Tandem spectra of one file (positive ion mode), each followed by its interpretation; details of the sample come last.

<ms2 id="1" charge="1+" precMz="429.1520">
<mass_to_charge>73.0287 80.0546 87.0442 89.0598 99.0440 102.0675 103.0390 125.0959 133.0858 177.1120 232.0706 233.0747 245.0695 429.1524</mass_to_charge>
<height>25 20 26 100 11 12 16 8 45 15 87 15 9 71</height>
<annotation>"C3H5O2+" "" "C4H7O2+" "C4H9O2+" "C5H7O2+" "" "C4H7O3+" "C8H13O+" "C6H13O3+" "C8H17O4+" "C11H13NaO4+•" "" "" "C21H26NaO8+ precursor"</annotation>
</ms2>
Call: Ion C21H26NaO8+, likely [M+Na]+ of C21H26O8; structure open. Estimated probability 0.85. RT = 2.4 min.
Structure candidates for C21H26O8 [M+Na]+, most likely first: COc1cc(C(O)C(CO)Oc2c(OC)cc(C=CCO)cc2OC)ccc1O 0.47 | other 0.53

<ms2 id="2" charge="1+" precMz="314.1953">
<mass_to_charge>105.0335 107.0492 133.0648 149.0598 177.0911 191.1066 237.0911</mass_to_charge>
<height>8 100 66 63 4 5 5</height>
<annotation>"C7H5O+" "C7H7O+" "C9H9O+" "C9H9O2+" "" "" ""</annotation>
</ms2>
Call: Ion C16H28NO5+, likely [M+NH4]+ of C16H24O5; structure open. Estimated probability 0.78. RT = 2.4 min

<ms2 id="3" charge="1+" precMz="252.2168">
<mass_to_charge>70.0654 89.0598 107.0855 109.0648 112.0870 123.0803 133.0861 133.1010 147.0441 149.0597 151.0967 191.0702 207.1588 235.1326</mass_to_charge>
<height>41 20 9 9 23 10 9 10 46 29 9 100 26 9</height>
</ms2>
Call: Best ion formula, uncertain: C12H30NO4+. The call may need more than this one scan. Some main peaks are unassigned, so the spectrum may be mixed. RT = 2.4 min

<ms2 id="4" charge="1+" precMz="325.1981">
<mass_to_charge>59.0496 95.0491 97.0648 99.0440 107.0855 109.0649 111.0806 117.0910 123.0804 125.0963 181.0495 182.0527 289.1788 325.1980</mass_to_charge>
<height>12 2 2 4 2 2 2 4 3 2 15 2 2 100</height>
<annotation>"C3H7O+" "C6H7O+" "C6H9O+" "C5H7O2+" "C8H11+" "C7H9O+" "C7H11O+" "C6H13O2+" "C8H11O+" "C8H13O+" "" "" "" "C16H30NaO5+ precursor"</annotation>
</ms2>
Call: Ion C16H30NaO5+, likely [M+Na]+ of C16H30O5; structure open. This ion alone may not settle the call. Estimated probability 0.70. RT = 2.4 min

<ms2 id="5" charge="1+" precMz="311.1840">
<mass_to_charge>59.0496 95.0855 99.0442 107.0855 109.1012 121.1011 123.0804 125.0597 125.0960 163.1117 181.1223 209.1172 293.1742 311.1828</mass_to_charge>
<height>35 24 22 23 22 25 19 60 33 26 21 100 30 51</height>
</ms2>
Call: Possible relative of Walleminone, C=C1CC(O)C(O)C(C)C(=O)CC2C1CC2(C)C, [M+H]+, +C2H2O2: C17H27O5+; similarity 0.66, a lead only. Ranked ion formulas (unconfirmed): C17H27O5+ (100% of fragment height). If C17H27O5+: fragments: 293.1742 C17H25O4+, 209.1172 C12H17O3+, 181.1223 C11H17O2+, 163.1117 C11H15O+, 125.0960 C8H13O+, 125.0597 C7H9O2+, 123.0804 C8H11O+, 121.1011 C9H13+, 109.1012 C8H13+, 107.0855 C8H11+, 99.0442 C5H7O2+, 95.0855 C7H11+, 59.0496 C3H7O+. Losses from the precursor: H2O to 293.1742. RT = 2.4 min

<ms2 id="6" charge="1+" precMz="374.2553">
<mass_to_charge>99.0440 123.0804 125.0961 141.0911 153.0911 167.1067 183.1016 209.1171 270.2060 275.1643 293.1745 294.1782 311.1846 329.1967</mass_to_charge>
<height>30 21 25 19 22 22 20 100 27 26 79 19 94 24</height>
<annotation>"C5H7O2+" "C8H11O+" "C8H13O+" "C8H13O2+" "C9H13O2+" "C10H15O2+" "C10H15O3+" "" "C15H28NO3+" "C17H23O3+ loss of C2H13NO3" "C17H25O4+ loss of C2H11NO2" "" "C17H27O5+ loss of C2H9NO" "C17H29O6+ loss of C2H7N"</annotation>
</ms2>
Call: Best ion formula, uncertain: C19H36NO6+. Estimated probability 0.86. RT = 2.4 min

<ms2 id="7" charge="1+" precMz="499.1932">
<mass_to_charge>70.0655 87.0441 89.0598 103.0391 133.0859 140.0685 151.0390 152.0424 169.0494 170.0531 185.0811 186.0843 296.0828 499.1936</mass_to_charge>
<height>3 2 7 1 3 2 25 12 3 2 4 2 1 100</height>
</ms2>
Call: By mass alone: 89.0598 C4H9O2+, 87.0441 C4H7O2+, 70.0655 C4H8N+. Often a marker: 89.0598 (polyethylene glycol unit); isomers are possible. RT = 2.4 min

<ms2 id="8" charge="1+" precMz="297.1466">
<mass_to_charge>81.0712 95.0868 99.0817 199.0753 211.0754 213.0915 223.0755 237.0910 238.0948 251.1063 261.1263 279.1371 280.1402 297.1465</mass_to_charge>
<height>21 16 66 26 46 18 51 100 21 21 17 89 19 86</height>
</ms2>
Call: Losses from the precursor: H2O to 279.1371, 2 H2O to 261.1263. RT = 2.4 min

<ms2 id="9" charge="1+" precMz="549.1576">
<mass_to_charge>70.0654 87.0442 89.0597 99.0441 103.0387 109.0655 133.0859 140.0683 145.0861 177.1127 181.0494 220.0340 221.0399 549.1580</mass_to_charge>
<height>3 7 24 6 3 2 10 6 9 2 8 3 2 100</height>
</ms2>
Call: By mass alone: 145.0861 C7H13O3+, 109.0655 C7H9O+, 103.0387 C4H7O3+, 89.0597 C4H9O2+, 87.0442 C4H7O2+, 70.0654 C4H8N+. Often a marker: 89.0597 (polyethylene glycol unit); isomers are possible. RT = 2.4 min

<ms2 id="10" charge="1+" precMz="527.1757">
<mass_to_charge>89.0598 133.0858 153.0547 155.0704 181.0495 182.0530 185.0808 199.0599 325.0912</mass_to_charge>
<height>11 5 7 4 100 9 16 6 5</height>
<annotation>"C4H9O2+" "C6H13O3+" "C8H9O3+" "C8H11O3+" "C9H9O4+" "" "C9H13O4+" "C9H11O5+" "C15H17O8+"</annotation>
</ms2>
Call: [M+H]+ of C24H30O13; a weak lead is COc1cc(C(=O)OCC2OC(Oc3cc(OC)c(OC)c(OC)c3)C(O)C(O)C2O)cc(OC)c1O or something close to it. Estimated probability 0.53. RT = 2.4 min.
Structure candidates for C24H30O13 [M+H]+, most likely first: COc1cc(C(=O)OCC2OC(Oc3cc(OC)c(OC)c(OC)c3)C(O)C(O)C2O)cc(OC)c1O 0.12 | COc1cc(OC)c(OC2OC(COC(=O)c3cc(OC)c(O)c(OC)c3)C(O)C(O)C2O)c(OC)c1 (in silico) 0.04 | other 0.84

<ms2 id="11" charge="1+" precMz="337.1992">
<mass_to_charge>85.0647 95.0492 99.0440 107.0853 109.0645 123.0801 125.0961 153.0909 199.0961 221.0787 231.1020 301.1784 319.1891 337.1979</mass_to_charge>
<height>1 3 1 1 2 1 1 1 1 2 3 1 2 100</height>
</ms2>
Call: Losses from the precursor: H2O to 319.1891, 2 H2O to 301.1784. By mass alone: 107.0853 C8H11+. RT = 2.4 min

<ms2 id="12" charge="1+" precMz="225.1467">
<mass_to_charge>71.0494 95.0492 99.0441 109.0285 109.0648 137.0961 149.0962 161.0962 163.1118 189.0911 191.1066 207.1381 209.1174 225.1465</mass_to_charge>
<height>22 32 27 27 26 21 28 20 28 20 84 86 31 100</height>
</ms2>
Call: By mass alone: 71.0494 C4H7O+. RT = 2.4 min

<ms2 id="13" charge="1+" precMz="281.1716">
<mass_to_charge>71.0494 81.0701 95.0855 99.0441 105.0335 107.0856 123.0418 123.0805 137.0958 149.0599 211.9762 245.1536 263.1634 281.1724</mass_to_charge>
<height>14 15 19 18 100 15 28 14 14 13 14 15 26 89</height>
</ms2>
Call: By mass alone: 95.0855 C7H11+, 81.0701 C6H9+, 71.0494 C4H7O+. RT = 2.4 min

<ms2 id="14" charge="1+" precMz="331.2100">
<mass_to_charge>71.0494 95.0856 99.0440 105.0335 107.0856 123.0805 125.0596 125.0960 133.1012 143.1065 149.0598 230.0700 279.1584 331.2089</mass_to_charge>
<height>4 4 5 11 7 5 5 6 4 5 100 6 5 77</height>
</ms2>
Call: Best ion formula, uncertain: C15H32NaO6+. This ion alone may not settle the call. RT = 2.4 min

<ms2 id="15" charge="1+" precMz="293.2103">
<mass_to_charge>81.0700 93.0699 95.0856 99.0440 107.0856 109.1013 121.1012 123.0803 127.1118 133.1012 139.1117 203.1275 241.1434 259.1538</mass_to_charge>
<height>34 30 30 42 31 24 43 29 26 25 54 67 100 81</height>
<annotation>"C6H9+" "C7H9+" "C7H11+" "C5H7O2+" "C8H11+" "C8H13+" "C9H13+" "C8H11O+" "C8H15O+" "C10H13+" "C9H15O+" "" "" ""</annotation>
</ms2>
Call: Composition C18H29O3+; not identified further. Estimated probability 1.00. RT = 2.4 min

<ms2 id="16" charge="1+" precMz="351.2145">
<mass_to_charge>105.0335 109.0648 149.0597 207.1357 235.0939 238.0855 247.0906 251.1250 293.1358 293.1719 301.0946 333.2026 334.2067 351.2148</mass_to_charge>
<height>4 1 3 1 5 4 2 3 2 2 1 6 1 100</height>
<annotation>"C7H5O+" "C7H9O+" "C9H9O2+" "C11H20NaO2+" "C11H16NaO4+" "" "" "C12H20NaO4+" "C14H22NaO5+ loss of C4H10" "C15H26NaO4+ loss of C3H6O" "" "C18H30NaO4+ loss of H2O" "" "C18H32NaO5+ precursor"</annotation>
</ms2>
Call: Best ion formula, uncertain: C18H32NaO5+. Estimated probability 0.56. RT = 2.5 min

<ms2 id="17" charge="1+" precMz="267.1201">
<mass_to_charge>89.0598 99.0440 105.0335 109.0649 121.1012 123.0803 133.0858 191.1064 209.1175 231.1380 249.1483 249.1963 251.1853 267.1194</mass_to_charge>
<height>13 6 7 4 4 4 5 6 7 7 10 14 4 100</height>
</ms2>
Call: By mass alone: 121.1012 C9H13+, 89.0598 C4H9O2+. Often a marker: 89.0598 (polyethylene glycol unit); isomers are possible. RT = 2.5 min

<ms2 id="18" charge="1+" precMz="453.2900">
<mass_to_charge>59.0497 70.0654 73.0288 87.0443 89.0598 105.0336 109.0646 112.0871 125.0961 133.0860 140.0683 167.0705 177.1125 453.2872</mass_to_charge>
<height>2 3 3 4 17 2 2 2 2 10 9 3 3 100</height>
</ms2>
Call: By mass alone: 89.0598 C4H9O2+, 87.0443 C4H7O2+, 73.0288 C3H5O2+, 70.0654 C4H8N+, 59.0497 C3H7O+. Often a marker: 89.0598 (polyethylene glycol unit), 70.0654 (proline immonium); isomers are possible. RT = 2.5 min

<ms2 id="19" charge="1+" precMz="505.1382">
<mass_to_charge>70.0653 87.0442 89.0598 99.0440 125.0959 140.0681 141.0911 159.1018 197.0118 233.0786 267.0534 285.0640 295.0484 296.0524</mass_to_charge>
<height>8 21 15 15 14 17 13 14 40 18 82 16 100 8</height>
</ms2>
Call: By mass alone: 159.1018 C8H15O3+, 89.0598 C4H9O2+, 87.0442 C4H7O2+, 70.0653 C4H8N+. RT = 2.5 min

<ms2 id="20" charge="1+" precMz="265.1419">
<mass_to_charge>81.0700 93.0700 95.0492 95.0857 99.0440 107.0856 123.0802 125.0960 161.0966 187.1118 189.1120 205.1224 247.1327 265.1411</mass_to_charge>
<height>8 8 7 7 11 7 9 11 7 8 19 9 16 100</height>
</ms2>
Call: Ranked ion formulas (unconfirmed): C15H21O4+ (95% of fragment height). If C15H21O4+: assigned ions: 247.1327 C15H19O3+, 205.1224 C13H17O2+, 189.1120 C9H17O4+, 187.1118 C13H15O+, 161.0966 C11H13O+, 125.0960 C8H13O+, 123.0802 C8H11O+, 107.0856 C8H11+, 99.0440 C5H7O2+, 95.0857 C7H11+, 95.0492 C6H7O+, 93.0700 C7H9+, 81.0700 C6H9+. Losses from the precursor: H2O to 247.1327. RT = 2.5 min

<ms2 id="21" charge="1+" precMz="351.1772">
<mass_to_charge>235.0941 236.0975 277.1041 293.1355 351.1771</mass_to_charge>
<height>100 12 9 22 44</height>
<annotation>"C11H16NaO4+" "" "C13H18NaO5+ loss of C4H10O" "C14H22NaO5+ loss of C3H6O" "C17H28NaO6+ precursor"</annotation>
</ms2>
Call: Ion C17H28NaO6+, likely [M+Na]+ of C17H28O6; structure open. Estimated probability 0.89. RT = 2.5 min

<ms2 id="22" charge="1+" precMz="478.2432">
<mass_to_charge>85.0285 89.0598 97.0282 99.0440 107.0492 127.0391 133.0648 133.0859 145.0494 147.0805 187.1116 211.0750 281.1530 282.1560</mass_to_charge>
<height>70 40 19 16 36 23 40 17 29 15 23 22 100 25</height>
<annotation>"C4H5O2+" "C4H9O2+" "C5H5O2+" "C5H7O2+" "C7H7O+" "C6H7O3+" "C9H9O+" "C6H13O3+" "C6H9O4+" "C10H11O+" "C13H15O+" "C14H11O2+" "C19H21O2+" ""</annotation>
</ms2>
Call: [M+NH4]+ of C25H32O8; a weak lead is Aceroside I, OCC1OC(Oc2ccc3cc2Oc2ccc(cc2)CCC(O)CCCC3)C(O)C(O)C1O or something close to it. A better scan would help confirm this. Estimated probability 0.51. RT = 2.5 min.
Structure candidates for C25H32O8 [M+NH4]+, most likely first: Aceroside I, OCC1OC(Oc2ccc3cc2Oc2ccc(cc2)CCC(O)CCCC3)C(O)C(O)C1O 0.18 | Aceroside B1, OCC1OC(Oc2ccc3cc2Oc2ccc(cc2)CCCCC(O)CC3)C(O)C(O)C1O 0.09 | OCC1OC(Oc2cc3ccc2Oc2ccc(cc2)CCC(O)CCCC3)C(O)C(O)C1O 0.03 | other 0.70

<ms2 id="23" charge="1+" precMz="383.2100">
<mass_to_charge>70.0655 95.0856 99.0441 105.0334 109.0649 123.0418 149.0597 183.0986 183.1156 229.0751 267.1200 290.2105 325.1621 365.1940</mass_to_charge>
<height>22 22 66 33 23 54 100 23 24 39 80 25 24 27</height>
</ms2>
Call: By mass alone: 95.0856 C7H11+, 70.0655 C4H8N+. Often a marker: 70.0655 (proline immonium); isomers are possible. RT = 2.5 min

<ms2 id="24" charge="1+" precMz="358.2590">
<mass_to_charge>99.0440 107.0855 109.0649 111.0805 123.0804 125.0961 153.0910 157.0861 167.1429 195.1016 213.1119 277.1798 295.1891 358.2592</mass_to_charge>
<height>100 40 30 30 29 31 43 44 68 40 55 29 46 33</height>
<annotation>"C5H7O2+" "C8H11+" "C7H9O+" "C7H11O+" "C8H11O+" "C8H13O+" "C9H13O2+" "C8H13O3+" "C11H19O+" "C11H15O3+" "C11H17O4+" "C17H25O3+ loss of C2H11NO2" "C17H27O4+ loss of C2H9NO" "C19H36NO5+ precursor"</annotation>
</ms2>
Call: Best ion formula, uncertain: C19H36NO5+. Estimated probability 0.80. RT = 2.5 min

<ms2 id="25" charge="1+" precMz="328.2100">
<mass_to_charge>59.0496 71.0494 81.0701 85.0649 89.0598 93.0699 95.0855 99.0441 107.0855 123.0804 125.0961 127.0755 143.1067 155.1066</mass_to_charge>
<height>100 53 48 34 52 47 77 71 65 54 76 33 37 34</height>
<annotation>"C3H7O+" "C4H7O+" "C6H9+" "C5H9O+" "" "C7H9+" "C7H11+" "C5H7O2+" "C8H11+" "C8H11O+" "C8H13O+" "C7H11O2+" "C8H15O2+" "C9H15O2+"</annotation>
</ms2>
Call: Best ion formula, uncertain: C17H30NO5+. A better scan would help confirm this. Estimated probability 0.79. RT = 2.5 min

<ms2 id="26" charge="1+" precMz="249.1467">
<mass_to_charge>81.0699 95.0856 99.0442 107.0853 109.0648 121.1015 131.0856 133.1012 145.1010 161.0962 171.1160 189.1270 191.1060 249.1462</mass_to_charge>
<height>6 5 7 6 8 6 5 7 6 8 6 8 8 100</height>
<annotation>"C6H9+" "C7H11+" "C5H7O2+" "C8H11+" "C7H9O+" "C9H13+" "C10H11+" "C10H13+" "C11H13+" "C11H13O+ loss of C2H9NaO2" "C13H15+ loss of H7NaO3" "C13H17O+ loss of H5NaO2" "" "C13H22NaO3+ precursor"</annotation>
</ms2>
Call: Best ion formula, uncertain: C13H22NaO3+. A better scan would help confirm this. Estimated probability 0.83. RT = 2.5 min

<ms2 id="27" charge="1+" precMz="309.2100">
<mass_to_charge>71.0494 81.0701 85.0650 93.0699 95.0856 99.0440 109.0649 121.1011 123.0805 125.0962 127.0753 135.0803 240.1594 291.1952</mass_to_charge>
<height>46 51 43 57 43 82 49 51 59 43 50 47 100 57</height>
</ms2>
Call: By mass alone: 121.1011 C9H13+, 95.0856 C7H11+, 93.0699 C7H9+, 85.0650 C5H9O+, 81.0701 C6H9+, 71.0494 C4H7O+. RT = 2.5 min

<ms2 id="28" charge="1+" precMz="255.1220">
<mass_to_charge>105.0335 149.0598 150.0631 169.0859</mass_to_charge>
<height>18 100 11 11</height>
<annotation>"C7H5O+ benzoyl" "C9H9O2+ (*CCOC(=O)c1ccccc1)" "" "C9H13O3+ loss of C4H6O2"</annotation>
</ms2>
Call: Likely 2-[2-(2-hydroxyethoxy)ethoxy]ethyl benzoate, O=C(OCCOCCOCCO)c1ccccc1 (C13H18O5, [M+H]+). Estimated probability 0.79. RT = 2.6 min.
Structure candidates for C13H18O5 [M+H]+, most likely first: 2-[2-(2-hydroxyethoxy)ethoxy]ethyl benzoate, O=C(OCCOCCOCCO)c1ccccc1 0.79 | other 0.21

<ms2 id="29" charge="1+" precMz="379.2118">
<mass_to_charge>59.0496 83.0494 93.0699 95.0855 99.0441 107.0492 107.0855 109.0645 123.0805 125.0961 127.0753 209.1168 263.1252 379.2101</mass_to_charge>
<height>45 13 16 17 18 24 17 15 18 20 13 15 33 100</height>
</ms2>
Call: By mass alone: 107.0855 C8H11+, 95.0855 C7H11+, 93.0699 C7H9+, 83.0494 C5H7O+, 59.0496 C3H7O+. RT = 2.6 min

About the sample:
Source: Homo sapiens
Mass spectrometer: Q Exactive
Study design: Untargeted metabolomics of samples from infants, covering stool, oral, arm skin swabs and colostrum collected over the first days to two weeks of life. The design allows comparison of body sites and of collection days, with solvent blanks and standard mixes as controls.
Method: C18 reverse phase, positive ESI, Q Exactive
Extract: ethanol-water (9:1)
Time: day 0
Material: oral cavity swab
